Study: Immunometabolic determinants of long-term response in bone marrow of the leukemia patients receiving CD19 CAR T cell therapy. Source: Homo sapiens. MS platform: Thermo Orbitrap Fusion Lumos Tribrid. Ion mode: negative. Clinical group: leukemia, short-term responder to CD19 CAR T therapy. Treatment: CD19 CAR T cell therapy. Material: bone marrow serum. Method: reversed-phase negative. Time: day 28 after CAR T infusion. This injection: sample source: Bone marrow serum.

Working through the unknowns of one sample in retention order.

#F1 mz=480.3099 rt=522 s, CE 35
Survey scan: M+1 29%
480.3098=7.12 <precursor>
256.2359=4.43
255.2323=100.00 <C16H31O2->
242.0792=2.20
224.0688=9.25 <C7H15NO5P->
168.0425=3.68
112.9850=4.01
78.9586=7.05 <O3P->
Annotation?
Ion C23H47NO7P-, likely [M-H]- of C23H48NO7P; structure open. Class: Glycerophospholipids.
Ranked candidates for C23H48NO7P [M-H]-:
CCCCCCCCCCCCCCCC(=O)OCC(O)COP(=O)(O)OCCN(C)C 30%
not listed 70%

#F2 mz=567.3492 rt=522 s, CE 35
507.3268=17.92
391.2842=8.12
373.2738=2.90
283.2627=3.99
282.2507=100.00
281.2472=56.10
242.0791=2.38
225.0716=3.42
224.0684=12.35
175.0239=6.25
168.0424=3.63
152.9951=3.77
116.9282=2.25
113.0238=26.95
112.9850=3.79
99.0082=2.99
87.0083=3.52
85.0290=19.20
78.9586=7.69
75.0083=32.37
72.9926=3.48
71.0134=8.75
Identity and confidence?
Ion formula C27H53NO9P-; adduct and structure open. Class: Glycerophospholipids. What was isolated is the M+1 isotope of that ion. The spectrum may be mixed.

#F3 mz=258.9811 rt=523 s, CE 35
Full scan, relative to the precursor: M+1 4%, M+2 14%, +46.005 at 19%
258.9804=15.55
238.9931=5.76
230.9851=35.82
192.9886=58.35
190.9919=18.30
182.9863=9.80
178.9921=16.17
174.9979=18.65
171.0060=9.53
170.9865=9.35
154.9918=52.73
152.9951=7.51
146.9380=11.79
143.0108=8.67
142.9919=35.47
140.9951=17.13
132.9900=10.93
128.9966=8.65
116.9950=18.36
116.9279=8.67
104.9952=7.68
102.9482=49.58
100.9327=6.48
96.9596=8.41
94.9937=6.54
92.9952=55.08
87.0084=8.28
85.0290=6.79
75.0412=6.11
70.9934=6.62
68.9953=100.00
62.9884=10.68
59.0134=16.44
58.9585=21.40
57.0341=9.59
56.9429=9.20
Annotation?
Losses from the precursor: CO to 230.9851.

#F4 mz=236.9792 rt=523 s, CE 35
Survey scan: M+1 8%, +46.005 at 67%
236.9786=2.56 <precursor>
216.9887=6.58
208.9839=4.13 <C5F7O- (loss of CO)>
197.0020=3.04
187.0269=2.23
176.9959=6.35
170.9869=7.51 <C5F5O- (loss of CF2O)>
161.8952=2.38
156.9899=4.07
152.9960=2.92
145.9464=2.12
143.1618=2.27
142.9918=14.70 <C4F5- (loss of C2F2O2)>
140.9952=7.66
132.9903=4.66
128.9952=8.97
118.1055=2.31
116.9952=2.49
108.9900=10.61 <C3F3O->
104.9952=11.80 <C4F3->
103.9488=2.16
102.9483=2.62
102.9442=3.38
102.9409=5.98
101.9405=10.14
92.9952=100.00 <C3F3->
79.9570=3.68
68.9954=4.79 <CF3->
57.9507=3.53
44.9979=2.80
44.0145=2.08
Best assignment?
Tentative composition C6F7O2-.

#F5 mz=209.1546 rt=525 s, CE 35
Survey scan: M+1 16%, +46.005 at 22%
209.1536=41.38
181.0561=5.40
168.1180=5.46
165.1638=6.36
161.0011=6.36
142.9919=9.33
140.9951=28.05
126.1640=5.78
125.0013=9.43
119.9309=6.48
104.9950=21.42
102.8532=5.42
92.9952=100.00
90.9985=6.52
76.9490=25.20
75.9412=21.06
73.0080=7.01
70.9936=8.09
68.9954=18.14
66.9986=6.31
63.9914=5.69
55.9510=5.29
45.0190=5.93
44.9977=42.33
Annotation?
Ion formula C13H21O2-; adduct and structure open. May be an in-source fragment. Much of the strong signal is not assigned to this ion.

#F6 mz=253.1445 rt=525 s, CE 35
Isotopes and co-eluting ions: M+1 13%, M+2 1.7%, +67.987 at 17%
253.1422=2.78 <precursor>
241.0748=2.37
232.9829=6.07
209.1536=100.00 <C13H21O2- (loss of CO2)>
204.9887=4.91
185.1172=2.59
169.0083=3.97
166.9917=9.02
165.1644=2.65
164.9955=6.46
163.9278=2.46
154.9072=2.50
152.9953=3.52
149.0015=2.72
128.9951=6.70
116.9951=63.62
116.9278=23.95
108.9900=10.21
104.9951=3.16
99.9252=2.44
92.9952=8.65
86.9882=3.32
70.9935=3.75
68.9974=2.52
68.9953=6.77
Annotation?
[M-H]- of C14H22O4; best candidate, uncertain: C=C1C(=O)OC(CCCCCCCC)C1C(=O)O.
Ranked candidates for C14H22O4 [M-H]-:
C=C1C(=O)OC(CCCCCCCC)C1C(=O)O 68%
not listed 32%

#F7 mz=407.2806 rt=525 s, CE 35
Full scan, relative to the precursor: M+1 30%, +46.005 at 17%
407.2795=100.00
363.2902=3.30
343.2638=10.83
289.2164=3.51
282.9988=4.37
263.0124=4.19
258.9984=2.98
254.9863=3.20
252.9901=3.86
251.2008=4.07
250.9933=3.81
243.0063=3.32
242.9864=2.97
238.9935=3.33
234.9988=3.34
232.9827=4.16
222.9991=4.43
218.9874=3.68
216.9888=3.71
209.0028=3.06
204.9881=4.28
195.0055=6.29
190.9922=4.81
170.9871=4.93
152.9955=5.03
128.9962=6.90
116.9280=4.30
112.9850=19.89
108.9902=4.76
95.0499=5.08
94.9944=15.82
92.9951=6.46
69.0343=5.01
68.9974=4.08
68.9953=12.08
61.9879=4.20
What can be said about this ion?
Ion formula C24H39O5-; adduct and structure open.

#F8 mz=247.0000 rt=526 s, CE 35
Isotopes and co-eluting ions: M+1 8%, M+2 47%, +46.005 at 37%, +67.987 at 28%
246.9985=19.08 <precursor>
226.9930=20.89 <C8HF6O- (loss of HF)>
216.2270=5.98
206.9864=44.78
198.9978=25.51 <C7HF6- (loss of CHFO)>
191.2454=7.84
180.0411=7.11
178.9919=76.42
176.9963=11.20 <C7HF4O- (loss of CHF3)>
156.9899=8.24
140.9951=100.00
138.8861=7.64
132.9904=10.56 <C5F3O->
130.9920=62.99
128.9951=39.70
128.1225=6.57
116.9954=14.54 <C5F3->
116.9279=56.15
112.9849=7.87
111.0046=11.96
108.9903=9.68 <C3F3O->
94.9946=7.69
92.9952=46.14 <C3F3->
90.9985=15.31
68.9953=60.64 <CF3->
66.9986=6.97 <C4F->
Identity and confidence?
Ion C8H2F7O-, likely [M-H]- of C8H3F7O; structure open.
Ranked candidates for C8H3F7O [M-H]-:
4-fluoro-3,5-bis(trifluoromethyl)phenol, Oc1cc(C(F)(F)F)c(F)c(C(F)(F)F)c1 10%
2-fluoro-3,5-bis(trifluoromethyl)phenol, Oc1cc(C(F)(F)F)cc(C(F)(F)F)c1F 8%
3-fluoro-4,5-bis(trifluoromethyl)phenol, Oc1cc(F)c(C(F)(F)F)c(C(F)(F)F)c1 7%
2-fluoro-3,4-bis(trifluoromethyl)phenol, Oc1ccc(C(F)(F)F)c(C(F)(F)F)c1F 4%
3-fluoro-2,5-bis(trifluoromethyl)phenol, Oc1cc(C(F)(F)F)cc(F)c1C(F)(F)F 4%
not listed 67%

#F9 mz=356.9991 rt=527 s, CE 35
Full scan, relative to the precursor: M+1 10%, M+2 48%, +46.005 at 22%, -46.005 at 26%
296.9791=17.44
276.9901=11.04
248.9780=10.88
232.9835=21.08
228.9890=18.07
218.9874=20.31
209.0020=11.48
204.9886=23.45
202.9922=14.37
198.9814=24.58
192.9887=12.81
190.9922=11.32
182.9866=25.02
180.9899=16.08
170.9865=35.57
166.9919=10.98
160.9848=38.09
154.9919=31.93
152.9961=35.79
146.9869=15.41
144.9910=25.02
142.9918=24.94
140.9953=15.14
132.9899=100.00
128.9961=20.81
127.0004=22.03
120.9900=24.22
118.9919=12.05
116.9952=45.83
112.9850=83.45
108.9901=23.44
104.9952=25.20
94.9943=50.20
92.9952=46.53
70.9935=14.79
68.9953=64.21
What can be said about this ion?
Unknown.

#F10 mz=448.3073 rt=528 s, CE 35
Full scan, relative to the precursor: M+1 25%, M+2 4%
448.3060=26.07 <precursor>
74.0243=100.00 <C2H4NO2->
Best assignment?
[M-H]- of C26H43NO5; probably Glycoursodeoxycholic acid, CC(CCC(=O)NCC(=O)O)C1CCC2C3C(O)CC4CC(O)CCC4(C)C3CCC12C or a near isomer. Class: Steroids and steroid derivatives.
Ranked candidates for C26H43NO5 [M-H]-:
glycodeoxycholic acid, CC(CCC(=O)NCC(=O)O)C1CCC2C3CCC4CC(O)CCC4(C)C3CC(O)C12C 30%
Glycoursodeoxycholic acid, CC(CCC(=O)NCC(=O)O)C1CCC2C3C(O)CC4CC(O)CCC4(C)C3CCC12C 17%
Glycohyodeoxycholic acid, CC(CCC(=O)NCC(=O)O)C1CCC2C3CC(O)C4CC(O)CCC4(C)C3CCC12C 15%
not listed 38%

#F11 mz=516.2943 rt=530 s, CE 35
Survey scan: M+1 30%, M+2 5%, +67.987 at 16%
516.2928=16.24 <precursor>
470.2871=4.55 <C26H41NNaO5- (loss of CH2O2)>
452.2775=2.38
449.3093=3.09
448.3060=45.02
386.3052=4.24 <C25H40NO2->
112.9850=3.45
74.0243=100.00 <C2H4NO2->
What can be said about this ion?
[M-H+HCOONa]- of C26H43NO5; probably Glycoursodeoxycholic acid, CC(CCC(=O)NCC(=O)O)C1CCC2C3C(O)CC4CC(O)CCC4(C)C3CCC12C or a near isomer. Class: Steroids and steroid derivatives. Another ion of the same compound would help confirm this.

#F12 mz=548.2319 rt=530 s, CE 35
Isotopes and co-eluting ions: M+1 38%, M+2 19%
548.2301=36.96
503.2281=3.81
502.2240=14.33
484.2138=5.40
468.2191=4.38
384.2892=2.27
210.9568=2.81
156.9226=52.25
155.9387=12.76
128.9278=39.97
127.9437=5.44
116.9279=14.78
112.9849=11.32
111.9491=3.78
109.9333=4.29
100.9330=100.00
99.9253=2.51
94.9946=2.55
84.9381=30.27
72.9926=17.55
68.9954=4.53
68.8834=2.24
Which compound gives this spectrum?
Tentative composition C26H39NNaO8S-. Another ion of the same compound would help confirm this. Much of the strong signal is not assigned to this ion.

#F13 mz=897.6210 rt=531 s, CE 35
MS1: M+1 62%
448.3060=100.00 <C29H40N2O2-•>
112.9849=4.60
Best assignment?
Tentative composition C52H85N2O10-. Another ion of the same compound would help confirm this.

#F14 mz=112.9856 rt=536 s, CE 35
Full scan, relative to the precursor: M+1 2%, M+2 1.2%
68.9953=100.00 <CF3- (loss of CO2)>
44.9977=60.79
Which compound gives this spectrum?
Likely Trifluoroacetic acid, O=C(O)C(F)(F)F (C2HF3O2, [M-H]-). Class: Carboxylic acids and derivatives.
Ranked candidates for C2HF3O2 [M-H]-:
Trifluoroacetic acid, O=C(O)C(F)(F)F 81%
not listed 19%

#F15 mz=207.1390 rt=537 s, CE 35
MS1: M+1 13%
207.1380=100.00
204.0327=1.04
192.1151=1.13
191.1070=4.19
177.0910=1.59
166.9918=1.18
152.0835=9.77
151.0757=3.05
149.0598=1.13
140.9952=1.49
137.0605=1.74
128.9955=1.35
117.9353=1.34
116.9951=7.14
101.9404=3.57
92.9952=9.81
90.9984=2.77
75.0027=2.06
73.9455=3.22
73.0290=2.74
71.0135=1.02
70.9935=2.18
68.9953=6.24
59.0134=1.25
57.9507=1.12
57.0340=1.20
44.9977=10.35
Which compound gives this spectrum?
Ion C13H19O2-, likely [M-H]- of C13H20O2; structure open.

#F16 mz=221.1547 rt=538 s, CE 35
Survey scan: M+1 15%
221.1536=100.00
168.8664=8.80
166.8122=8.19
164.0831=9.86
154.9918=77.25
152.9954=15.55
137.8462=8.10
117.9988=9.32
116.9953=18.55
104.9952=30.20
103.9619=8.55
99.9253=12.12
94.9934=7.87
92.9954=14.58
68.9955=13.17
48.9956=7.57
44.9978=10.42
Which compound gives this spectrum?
Ion formula C14H21O2-; adduct and structure open. May be an in-source fragment. Much of the strong signal is not assigned to this ion.
